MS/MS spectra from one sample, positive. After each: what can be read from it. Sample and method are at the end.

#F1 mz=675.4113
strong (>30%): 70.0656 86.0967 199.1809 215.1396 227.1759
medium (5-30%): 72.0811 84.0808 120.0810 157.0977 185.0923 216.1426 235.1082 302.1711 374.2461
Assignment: By mass alone: 86.0967 C5H12N+, 84.0808 C5H10N+, 72.0811 C4H10N+, 70.0656 C4H8N+. Retention 175 s.

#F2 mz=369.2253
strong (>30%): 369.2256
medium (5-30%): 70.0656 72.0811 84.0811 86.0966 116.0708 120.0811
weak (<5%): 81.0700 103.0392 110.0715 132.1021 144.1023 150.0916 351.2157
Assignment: Mass differences fit H2O to 351.2157. By mass alone: 144.1023 C7H14NO2+, 116.0708 C5H10NO2+, 103.0392 C4H7O3+, 86.0966 C5H12N+, 84.0811 C5H10N+, 81.0700 C6H9+, 72.0811 C4H10N+, 70.0656 C4H8N+. Retention 170 s.

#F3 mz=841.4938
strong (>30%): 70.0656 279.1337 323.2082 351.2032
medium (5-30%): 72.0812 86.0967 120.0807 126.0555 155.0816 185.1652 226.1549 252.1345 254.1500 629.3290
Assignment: By mass alone: 126.0555 C6H8NO2+, 86.0967 C5H12N+, 72.0812 C4H10N+, 70.0656 C4H8N+. Retention 168 s.

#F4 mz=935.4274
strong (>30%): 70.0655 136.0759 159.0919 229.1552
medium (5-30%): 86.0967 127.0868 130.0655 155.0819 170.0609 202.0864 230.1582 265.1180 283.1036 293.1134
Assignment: Ion formula probably C44H59N10O13+. (p = 0.71). Retention 171 s.
Fragment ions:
- 70.0655: C4H8N+
- 86.0967: C5H12N+
- 127.0868: C6H11N2O+
- 130.0655: C9H8N+
- 136.0759: C8H10NO+
- 155.0819: C7H11N2O2+
- 159.0919: C10H11N2+
- 170.0609: C11H8NO+
- 202.0864: C12H12NO2+
- 229.1552: C11H21N2O3+
- 265.1180: C13H17N2O4+

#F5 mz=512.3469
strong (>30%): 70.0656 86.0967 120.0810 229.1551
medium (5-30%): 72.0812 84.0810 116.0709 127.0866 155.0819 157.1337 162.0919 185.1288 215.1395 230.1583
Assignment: Ion formula probably C25H46N5O6+. (p = 0.59). Retention 166 s.
Fragment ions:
- 70.0656: C4H8N+
- 72.0812: C4H10N+
- 84.0810: C5H10N+
- 86.0967: C5H12N+
- 116.0709: C5H10NO2+
- 127.0866: C6H11N2O+
- 155.0819: C7H11N2O2+
- 157.1337: C8H17N2O+
- 162.0919: C10H12NO+
- 185.1288: C9H17N2O2+
- 215.1395: C10H19N2O3+
- 229.1551: C11H21N2O3+

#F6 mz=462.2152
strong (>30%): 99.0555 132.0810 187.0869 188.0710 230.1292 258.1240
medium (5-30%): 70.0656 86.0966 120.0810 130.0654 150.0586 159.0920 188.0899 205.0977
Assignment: [M+H]+ of C25H27N5O4; probably CC(N)C(=O)NC(Cc1c[nH]c2ccccc12)C(=O)NC(Cc1c[nH]c2ccccc12)C(=O)O or a near isomer. (p = 0.75). Retention 175 s.
Possible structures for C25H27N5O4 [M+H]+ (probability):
- 0.75 CC(N)C(=O)NC(Cc1c[nH]c2ccccc12)C(=O)NC(Cc1c[nH]c2ccccc12)C(=O)O
- 0.06 CC(NC(=O)C(N)Cc1c[nH]c2ccccc12)C(=O)NC(Cc1c[nH]c2ccccc12)C(=O)O
- 0.19 none of these
Fragment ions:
- 70.0656: C4H8N+
- 86.0966: C5H12N+
- 99.0555: C4H7N2O+
- 130.0654: C9H8N+
- 132.0810: C9H10N+
- 159.0920: C10H11N2+
- 187.0869: C11H11N2O+
- 188.0710: C11H10NO2+
- 205.0977: C11H13N2O2+
- 230.1292: C13H16N3O+
- 258.1240: C14H16N3O2+

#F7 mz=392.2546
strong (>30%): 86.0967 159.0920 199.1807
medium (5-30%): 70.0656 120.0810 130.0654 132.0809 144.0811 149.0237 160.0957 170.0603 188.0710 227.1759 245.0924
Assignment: Tentatively Leu-Leu-Phe, CC(C)CC(N)C(=O)NC(CC(C)C)C(=O)NC(Cc1ccccc1)C(=O)O or a related isomer (C21H33N3O4, [M+H]+). (p = 0.52). Retention 165 s.
Possible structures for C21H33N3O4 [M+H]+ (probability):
- 0.10 Leu-Leu-Phe, CC(C)CC(N)C(=O)NC(CC(C)C)C(=O)NC(Cc1ccccc1)C(=O)O
- 0.04 Leu-Ile-Phe, CCC(C)C(NC(=O)C(N)CC(C)C)C(=O)NC(Cc1ccccc1)C(=O)O
- 0.86 none of these
Fragment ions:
- 70.0656: C4H8N+
- 86.0967: C5H12N+
- 130.0654: C9H8N+
- 132.0809: C9H10N+
- 144.0811: C10H10N+
- 149.0237: C8H5O3+
- 159.0920: C10H11N2+
- 170.0603: C11H8NO+
- 188.0710: C11H10NO2+
- 199.1807: C11H23N2O+
- 227.1759: C12H23N2O2+

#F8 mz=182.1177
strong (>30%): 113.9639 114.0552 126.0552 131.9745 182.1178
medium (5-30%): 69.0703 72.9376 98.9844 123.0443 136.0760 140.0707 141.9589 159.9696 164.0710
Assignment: Ion C10H16NO2+, likely [M+H]+ of C10H15NO2; structure open. Retention 168 s.

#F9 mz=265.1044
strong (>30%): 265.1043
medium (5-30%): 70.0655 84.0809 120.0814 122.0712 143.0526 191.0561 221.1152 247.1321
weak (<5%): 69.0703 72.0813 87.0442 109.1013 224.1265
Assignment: Mass differences fit CO2 to 221.1152. By mass alone: 122.0712 C6H8N3+, 109.1013 C8H13+, 87.0442 C4H7O2+, 84.0809 C5H10N+, 72.0813 C4H10N+, 70.0655 C4H8N+, 69.0703 C5H9+. Formula candidates: C10H13N6O3+ 0.18. Retention 174 s.

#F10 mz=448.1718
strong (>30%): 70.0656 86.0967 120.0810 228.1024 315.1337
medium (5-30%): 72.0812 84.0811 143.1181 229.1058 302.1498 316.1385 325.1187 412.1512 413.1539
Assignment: Mass differences fit 2 H2O to 412.1512. Formula candidates: C21H26N3O8+ 0.71. If right, neutral C21H25N3O8, [M+H]+. If C21H26N3O8+: peaks explained: 412.1512 C21H22N3O6+, 325.1187 C18H17N2O4+, 315.1337 C17H19N2O4+, 302.1498 C16H20N3O3+, 228.1024 C14H14NO2+, 143.1181 C7H15N2O+, 86.0967 C5H12N+, 84.0811 C5H10N+, 72.0812 C4H10N+, 70.0656 C4H8N+. Retention 175 s.

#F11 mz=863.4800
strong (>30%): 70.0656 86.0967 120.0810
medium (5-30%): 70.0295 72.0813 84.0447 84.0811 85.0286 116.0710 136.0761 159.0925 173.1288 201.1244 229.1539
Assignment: By mass alone: 136.0761 C8H10NO+, 116.0710 C5H10NO2+, 86.0967 C5H12N+, 85.0286 C4H5O2+, 84.0811 C5H10N+, 84.0447 C4H6NO+, 72.0813 C4H10N+, 70.0656 C4H8N+, 70.0295 C3H4NO+. Retention 169 s.

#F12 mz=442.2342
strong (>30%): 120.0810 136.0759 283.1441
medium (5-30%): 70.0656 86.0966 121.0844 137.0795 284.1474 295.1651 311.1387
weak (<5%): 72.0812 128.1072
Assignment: Ion C24H32N3O5+, likely [M+H]+ of C24H31N3O5; structure open. (p = 1.00). Retention 167 s.
Possible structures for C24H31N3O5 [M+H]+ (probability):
- 0.09 Tyr-Phe-Leu, CC(C)CC(NC(=O)C(Cc1ccccc1)NC(=O)C(N)Cc1ccc(O)cc1)C(=O)O
- 0.08 Phe-Tyr-Leu, CC(C)CC(NC(=O)C(Cc1ccc(O)cc1)NC(=O)C(N)Cc1ccccc1)C(=O)O
- 0.06 Phe-Tyr-Ile, CCC(C)C(NC(=O)C(Cc1ccc(O)cc1)NC(=O)C(N)Cc1ccccc1)C(=O)O
- 0.04 Tyr-Phe-Ile, CCC(C)C(NC(=O)C(Cc1ccccc1)NC(=O)C(N)Cc1ccc(O)cc1)C(=O)O
- 0.73 none of these
Fragment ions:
- 70.0656: C4H8N+
- 72.0812: C4H10N+
- 86.0966: C5H12N+
- 136.0759: C8H10NO+
- 283.1441: C17H19N2O2+
- 295.1651: C15H23N2O4+
- 311.1387: C18H19N2O3+

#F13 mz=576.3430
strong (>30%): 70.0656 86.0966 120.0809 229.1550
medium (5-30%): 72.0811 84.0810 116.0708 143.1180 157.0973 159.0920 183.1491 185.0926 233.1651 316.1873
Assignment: Tentatively CCC(C)C(NC(=O)C(CO)NC(=O)C1CCCN1C(=O)C(CC(C)C)NC(=O)C(N)Cc1ccccc1)C(=O)O or a related isomer (C29H45N5O7, [M+H]+). (p = 0.52). Retention 167 s.
Fragment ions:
- 70.0656: C4H8N+
- 72.0811: C4H10N+
- 84.0810: C5H10N+
- 86.0966: C5H12N+
- 116.0708: C5H10NO2+
- 143.1180: C7H15N2O+
- 157.0973: C7H13N2O2+
- 159.0920: C10H11N2+
- 183.1491: C10H19N2O+
- 185.0926: C8H13N2O3+
- 229.1550: C11H21N2O3+
- 233.1651: C14H21N2O+
- 316.1873: C14H26N3O5+

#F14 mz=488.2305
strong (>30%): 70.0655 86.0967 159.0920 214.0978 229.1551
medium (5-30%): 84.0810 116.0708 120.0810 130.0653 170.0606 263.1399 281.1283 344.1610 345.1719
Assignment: [M+H]+ of C27H29N5O4; probably NC(Cc1c[nH]c2ccccc12)C(=O)NC(Cc1c[nH]c2ccccc12)C(=O)N1CCCC1C(=O)O or a near isomer. (p = 0.72). Retention 176 s.
Possible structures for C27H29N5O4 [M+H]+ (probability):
- 0.72 NC(Cc1c[nH]c2ccccc12)C(=O)NC(Cc1c[nH]c2ccccc12)C(=O)N1CCCC1C(=O)O
- 0.28 none of these
Fragment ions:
- 70.0655: C4H8N+
- 84.0810: C5H10N+
- 86.0967: C5H12N+
- 116.0708: C5H10NO2+
- 130.0653: C9H8N+
- 159.0920: C10H11N2+
- 170.0606: C11H8NO+
- 214.0978: C12H12N3O+
- 229.1551: C11H21N2O3+
- 263.1399: C14H19N2O3+
- 281.1283: C17H17N2O2+
- 344.1610: C18H22N3O4+
- 345.1719: C21H21N4O+

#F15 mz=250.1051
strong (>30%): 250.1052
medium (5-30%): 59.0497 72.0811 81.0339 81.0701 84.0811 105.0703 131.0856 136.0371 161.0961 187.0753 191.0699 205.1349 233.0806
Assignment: Ion C11H17NNaO4+, likely [M+Na]+ of C11H17NO4; structure open. (p = 0.89). Retention 168 s.
Fragment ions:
- 59.0497: C3H7O+
- 72.0811: C4H10N+
- 81.0339: C5H5O+
- 81.0701: C6H9+
- 84.0811: C5H10N+
- 105.0703: C8H9+
- 131.0856: C10H11+
- 136.0371: C5H7NNaO2+
- 161.0961: C11H13O+ (loss of H4NNaO3)
- 191.0699: C11H11O3+ (loss of H6NNaO)
- 250.1052: C11H17NNaO4+ (precursor)

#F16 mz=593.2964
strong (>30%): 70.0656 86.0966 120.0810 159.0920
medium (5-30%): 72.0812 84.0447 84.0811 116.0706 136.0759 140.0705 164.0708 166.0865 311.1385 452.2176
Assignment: By mass alone: 159.0920 C10H11N2+, 116.0706 C5H10NO2+, 86.0966 C5H12N+, 84.0811 C5H10N+, 84.0447 C4H6NO+, 72.0812 C4H10N+, 70.0656 C4H8N+. Retention 167 s.

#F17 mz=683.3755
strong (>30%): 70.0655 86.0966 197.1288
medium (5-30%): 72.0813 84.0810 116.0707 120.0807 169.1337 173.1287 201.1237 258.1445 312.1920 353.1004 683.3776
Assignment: Ion formula probably C33H52N6NaO8+. This ion alone may not settle the call. (p = 0.52). Retention 173 s.
Fragment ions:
- 70.0655: C4H8N+
- 72.0813: C4H10N+
- 84.0810: C5H10N+
- 86.0966: C5H12N+
- 116.0707: C5H10NO2+
- 169.1337: C9H17N2O+
- 173.1287: C8H17N2O2+
- 197.1288: C10H17N2O2+
- 201.1237: C9H17N2O3+
- 258.1445: C11H20N3O4+
- 683.3776: C33H52N6NaO8+ (precursor)

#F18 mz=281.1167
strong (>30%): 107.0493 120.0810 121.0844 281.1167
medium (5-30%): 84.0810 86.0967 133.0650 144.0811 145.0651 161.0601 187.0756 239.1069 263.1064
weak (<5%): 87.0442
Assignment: Mass differences fit H2O to 263.1064. By mass alone: 144.0811 C10H10N+, 86.0967 C5H12N+, 84.0810 C5H10N+. Retention 167 s.

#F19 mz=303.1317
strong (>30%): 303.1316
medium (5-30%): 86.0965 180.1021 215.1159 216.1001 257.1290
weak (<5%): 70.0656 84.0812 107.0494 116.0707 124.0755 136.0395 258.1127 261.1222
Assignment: Ion formula probably C14H20N2NaO4+. This ion alone may not settle the call. (p = 0.87). Retention 170 s.
Fragment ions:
- 70.0656: C4H8N+
- 84.0812: C5H10N+
- 86.0965: C5H12N+
- 107.0494: C7H7O+
- 116.0707: C5H10NO2+
- 124.0755: C7H10NO+
- 136.0395: C7H6NO2+
- 180.1021: C10H14NO2+
- 215.1159: C11H16N2NaO+ (loss of C3H4O3)
- 216.1001: C11H15NNaO2+ (loss of C3H5NO2)
- 261.1222: C12H18N2NaO3+ (loss of C2H2O)
- 303.1316: C14H20N2NaO4+ (precursor)

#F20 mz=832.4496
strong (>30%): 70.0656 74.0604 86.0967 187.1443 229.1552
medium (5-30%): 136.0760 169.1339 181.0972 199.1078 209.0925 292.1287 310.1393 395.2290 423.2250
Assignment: By mass alone: 86.0967 C5H12N+, 74.0604 C3H8NO+, 70.0656 C4H8N+. Retention 172 s.

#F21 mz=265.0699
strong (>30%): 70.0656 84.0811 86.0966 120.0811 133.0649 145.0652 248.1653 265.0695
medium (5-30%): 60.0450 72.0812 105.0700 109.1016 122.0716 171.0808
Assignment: The ion is C12H10N4NaO2+. This ion alone may not settle the call. Retention 165 s.

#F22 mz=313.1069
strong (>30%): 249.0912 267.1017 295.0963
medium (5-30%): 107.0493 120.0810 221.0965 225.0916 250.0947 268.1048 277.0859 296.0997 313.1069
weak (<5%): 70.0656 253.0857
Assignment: Mass differences fit H2O to 295.0963, 2 H2O to 277.0859, CH2O2 to 267.1017, CH2O2 + H2O to 249.0912. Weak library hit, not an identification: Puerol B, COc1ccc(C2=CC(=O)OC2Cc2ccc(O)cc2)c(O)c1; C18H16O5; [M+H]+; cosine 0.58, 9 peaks. Retention 175 s.

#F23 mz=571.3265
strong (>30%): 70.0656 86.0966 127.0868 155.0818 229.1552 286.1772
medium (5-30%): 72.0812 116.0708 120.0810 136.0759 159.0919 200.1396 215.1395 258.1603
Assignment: By mass alone: 159.0919 C10H11N2+, 116.0708 C5H10NO2+, 86.0966 C5H12N+, 72.0812 C4H10N+, 70.0656 C4H8N+. Retention 170 s.

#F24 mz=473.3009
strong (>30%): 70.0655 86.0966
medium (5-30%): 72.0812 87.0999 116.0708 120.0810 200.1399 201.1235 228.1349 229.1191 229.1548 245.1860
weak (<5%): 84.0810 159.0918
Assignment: By mass alone: 116.0708 C5H10NO2+, 86.0966 C5H12N+, 72.0812 C4H10N+, 70.0655 C4H8N+. Formula candidates: C27H41N2O5+ 0.30. Retention 169 s.

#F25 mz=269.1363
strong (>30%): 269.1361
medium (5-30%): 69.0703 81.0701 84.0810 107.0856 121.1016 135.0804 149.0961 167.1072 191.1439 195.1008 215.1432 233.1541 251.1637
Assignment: By mass alone: 107.0856 C8H11+, 84.0810 C5H10N+, 81.0701 C6H9+, 69.0703 C5H9+. Retention 172 s.

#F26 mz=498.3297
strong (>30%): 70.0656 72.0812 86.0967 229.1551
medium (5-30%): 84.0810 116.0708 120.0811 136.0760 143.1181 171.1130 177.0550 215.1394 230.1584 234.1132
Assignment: Ion formula probably C24H44N5O6+. (p = 0.59). Retention 165 s.
Fragment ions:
- 70.0656: C4H8N+
- 72.0812: C4H10N+
- 84.0810: C5H10N+
- 86.0967: C5H12N+
- 116.0708: C5H10NO2+
- 136.0760: C8H10NO+
- 143.1181: C7H15N2O+
- 171.1130: C8H15N2O2+
- 177.0550: C10H9O3+
- 215.1394: C10H19N2O3+
- 229.1551: C11H21N2O3+
- 234.1132: C13H16NO3+

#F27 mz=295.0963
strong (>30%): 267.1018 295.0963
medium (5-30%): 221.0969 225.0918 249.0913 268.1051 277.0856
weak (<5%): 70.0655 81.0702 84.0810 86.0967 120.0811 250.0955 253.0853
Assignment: Mass differences fit H2O to 277.0856, CO to 267.1018, CH2O2 to 249.0913, C2H2O3 to 221.0969. By mass alone: 86.0967 C5H12N+, 84.0810 C5H10N+, 81.0702 C6H9+, 70.0655 C4H8N+. Formula candidates: C13H16ClN4O2+ 0.30; C10H19N2O6S+ 0.27. Retention 174 s.

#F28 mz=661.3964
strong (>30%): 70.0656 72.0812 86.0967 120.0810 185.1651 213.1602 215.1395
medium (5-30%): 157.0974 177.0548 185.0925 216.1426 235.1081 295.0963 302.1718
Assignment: By mass alone: 86.0967 C5H12N+, 72.0812 C4H10N+, 70.0656 C4H8N+. Retention 173 s.

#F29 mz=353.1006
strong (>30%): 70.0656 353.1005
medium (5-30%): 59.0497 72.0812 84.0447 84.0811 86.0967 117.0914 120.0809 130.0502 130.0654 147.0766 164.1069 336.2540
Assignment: By mass alone: 147.0766 C5H11N2O3+, 130.0654 C9H8N+, 130.0502 C5H8NO3+, 117.0914 C6H13O2+, 86.0967 C5H12N+, 84.0811 C5H10N+, 84.0447 C4H6NO+, 72.0812 C4H10N+, 70.0656 C4H8N+, 59.0497 C3H7O+. Retention 174 s.

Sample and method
Sample origin: Mus musculus
Mass spectrometer: QExactive
Time: 1 week
Material: feces
Strain: DBA/2J
Project: Mouse Paroxetine administration
Keywords: fecal metabolome, paroxetine, mouse
